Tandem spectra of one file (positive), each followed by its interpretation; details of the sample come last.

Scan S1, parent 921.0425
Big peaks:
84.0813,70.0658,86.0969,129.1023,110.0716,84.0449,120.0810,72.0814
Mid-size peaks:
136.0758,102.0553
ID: Fragments with one fitting formula: 120.0810 C8H10N+, 110.0716 C5H8N3+, 102.0553 C4H8NO2+, 86.0969 C5H12N+, 84.0813 C5H10N+, 84.0449 C4H6NO+, 72.0814 C4H10N+, 70.0658 C4H8N+. Possible markers: 120.0810 (phenylalanine immonium), 110.0716 (histidine immonium), 84.0813 (lysine or pipecolate immonium). RT = 365 s

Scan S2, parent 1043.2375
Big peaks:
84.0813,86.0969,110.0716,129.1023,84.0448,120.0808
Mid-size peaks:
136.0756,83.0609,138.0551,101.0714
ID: Fragments with one fitting formula: 120.0808 C8H10N+, 110.0716 C5H8N3+, 101.0714 C4H9N2O+, 86.0969 C5H12N+, 84.0813 C5H10N+, 84.0448 C4H6NO+, 83.0609 C4H7N2+. Possible markers: 120.0808 (phenylalanine immonium), 110.0716 (histidine immonium), 86.0969 (leucine or isoleucine immonium). RT = 367 s

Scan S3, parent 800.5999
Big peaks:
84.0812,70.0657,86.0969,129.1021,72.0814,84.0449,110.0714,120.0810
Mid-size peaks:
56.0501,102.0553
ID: Fragments with one fitting formula: 120.0810 C8H10N+, 110.0714 C5H8N3+, 102.0553 C4H8NO2+, 86.0969 C5H12N+, 84.0812 C5H10N+, 84.0449 C4H6NO+, 72.0814 C4H10N+, 70.0657 C4H8N+, 56.0501 C3H6N+. Possible markers: 120.0810 (phenylalanine immonium), 110.0714 (histidine immonium), 84.0812 (lysine or pipecolate immonium). RT = 369 s

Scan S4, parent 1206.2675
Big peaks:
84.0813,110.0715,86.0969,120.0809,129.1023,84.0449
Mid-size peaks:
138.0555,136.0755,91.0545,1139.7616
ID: Fragments with one fitting formula: 138.0555 C7H8NO2+, 120.0809 C8H10N+, 110.0715 C5H8N3+, 91.0545 C7H7+, 86.0969 C5H12N+, 84.0813 C5H10N+, 84.0449 C4H6NO+. Possible markers: 120.0809 (phenylalanine immonium), 110.0715 (histidine immonium), 91.0545 (benzyl or tropylium). RT = 369 s

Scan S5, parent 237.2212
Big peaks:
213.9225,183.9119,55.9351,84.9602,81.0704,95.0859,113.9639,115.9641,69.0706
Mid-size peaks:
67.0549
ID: C16H29O+; most likely C16H28O as [M+H]+. No structure assigned. Much of the strong signal is not assigned to this ion. RT = 450 s

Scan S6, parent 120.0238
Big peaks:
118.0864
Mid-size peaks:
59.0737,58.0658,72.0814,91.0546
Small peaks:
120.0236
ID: No confident match or formula. RT = 450 s

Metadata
MS platform: Q Exactive
Preparation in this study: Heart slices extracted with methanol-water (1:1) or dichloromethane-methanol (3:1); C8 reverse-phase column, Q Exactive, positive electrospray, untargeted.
This injection: run type: pooled QC; method: C8 column, positive mode, Q Exactive
Project: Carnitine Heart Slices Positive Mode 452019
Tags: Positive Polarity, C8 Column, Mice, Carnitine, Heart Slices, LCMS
